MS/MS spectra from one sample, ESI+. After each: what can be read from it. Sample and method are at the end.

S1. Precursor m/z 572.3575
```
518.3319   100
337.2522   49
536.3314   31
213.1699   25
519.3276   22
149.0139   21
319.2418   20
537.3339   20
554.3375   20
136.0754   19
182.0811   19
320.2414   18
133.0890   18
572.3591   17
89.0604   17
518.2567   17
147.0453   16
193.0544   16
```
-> Tentative composition C33H50NO7+. RT 4.5 min.

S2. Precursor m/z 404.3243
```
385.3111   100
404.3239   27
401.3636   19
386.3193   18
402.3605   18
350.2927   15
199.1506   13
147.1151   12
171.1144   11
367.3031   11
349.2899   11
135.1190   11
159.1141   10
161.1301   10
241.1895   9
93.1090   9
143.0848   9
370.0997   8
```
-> Tentative composition C26H43O3+. What was isolated is the M+1 isotope of that ion. RT 4.6 min.

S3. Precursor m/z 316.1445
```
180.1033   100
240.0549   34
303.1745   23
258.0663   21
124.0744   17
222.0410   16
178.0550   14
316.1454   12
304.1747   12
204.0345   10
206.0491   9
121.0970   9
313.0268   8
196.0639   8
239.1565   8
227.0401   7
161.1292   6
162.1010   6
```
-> Tentative composition C17H19FN3O2+. This scan alone may not settle the call. RT 4.8 min.

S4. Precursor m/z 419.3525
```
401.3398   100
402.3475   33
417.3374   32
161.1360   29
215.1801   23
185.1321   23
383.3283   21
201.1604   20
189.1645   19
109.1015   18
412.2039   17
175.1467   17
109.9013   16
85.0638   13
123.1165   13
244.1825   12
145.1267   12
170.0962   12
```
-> Fragments with one fitting formula: 170.0962 C12H12N+, 123.1165 C9H15+, 109.1015 C8H13+. RT 5.4 min.

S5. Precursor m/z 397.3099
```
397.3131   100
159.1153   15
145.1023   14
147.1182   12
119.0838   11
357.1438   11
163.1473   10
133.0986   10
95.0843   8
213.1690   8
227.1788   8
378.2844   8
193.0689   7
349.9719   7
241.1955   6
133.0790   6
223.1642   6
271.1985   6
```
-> Unassigned. RT 5.5 min.

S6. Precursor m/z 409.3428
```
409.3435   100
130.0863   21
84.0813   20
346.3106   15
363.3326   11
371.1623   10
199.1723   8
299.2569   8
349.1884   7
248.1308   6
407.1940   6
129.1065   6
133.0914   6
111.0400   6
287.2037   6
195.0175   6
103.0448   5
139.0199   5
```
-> A weak lead: FA 18:2 amide of lysine, C24H44N2O3, [M+H]+. RT 5.7 min.

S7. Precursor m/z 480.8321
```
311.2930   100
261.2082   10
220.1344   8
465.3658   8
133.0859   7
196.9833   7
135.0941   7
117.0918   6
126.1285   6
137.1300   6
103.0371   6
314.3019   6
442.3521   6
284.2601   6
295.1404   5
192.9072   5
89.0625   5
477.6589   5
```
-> Fragments with one fitting formula: 133.0859 C6H13O3+, 126.1285 C8H16N+, 117.0918 C6H13O2+. RT 7.9 min.

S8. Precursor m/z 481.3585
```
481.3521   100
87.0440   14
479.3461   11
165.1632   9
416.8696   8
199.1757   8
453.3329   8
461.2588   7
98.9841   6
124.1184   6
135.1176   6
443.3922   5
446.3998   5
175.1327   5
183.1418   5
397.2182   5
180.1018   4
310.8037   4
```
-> Fragments with one fitting formula: 165.1632 C12H21+, 135.1176 C10H15+, 87.0440 C4H7O2+. RT 8.4 min.

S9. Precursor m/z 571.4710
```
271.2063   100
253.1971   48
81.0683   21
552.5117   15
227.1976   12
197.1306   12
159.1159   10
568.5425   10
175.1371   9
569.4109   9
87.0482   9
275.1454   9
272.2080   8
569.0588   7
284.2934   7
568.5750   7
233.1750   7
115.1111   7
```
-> Tentative composition C37H63O4+. RT 8.8 min.

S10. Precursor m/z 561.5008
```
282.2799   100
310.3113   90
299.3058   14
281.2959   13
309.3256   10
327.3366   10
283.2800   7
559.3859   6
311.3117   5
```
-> Ranked ion formulas (unconfirmed): C35H65N2O3+ (score 0.54, explains 64%). The first would be C35H64N2O3 as [M+H]+. Assuming C35H65N2O3+: fragments: 327.3366 C20H43N2O+, 310.3113 C20H40NO+, 309.3256 C20H41N2+, 299.3058 C18H39N2O+, 282.2799 C18H36NO+, 281.2959 C18H37N2+. RT 9.1 min.

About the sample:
Organism: Homo sapiens
MS platform: maXis
Study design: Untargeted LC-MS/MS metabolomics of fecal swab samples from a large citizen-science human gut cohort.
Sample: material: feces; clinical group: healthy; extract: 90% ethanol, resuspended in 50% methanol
Study: AmericanGut3K dataset
Accession: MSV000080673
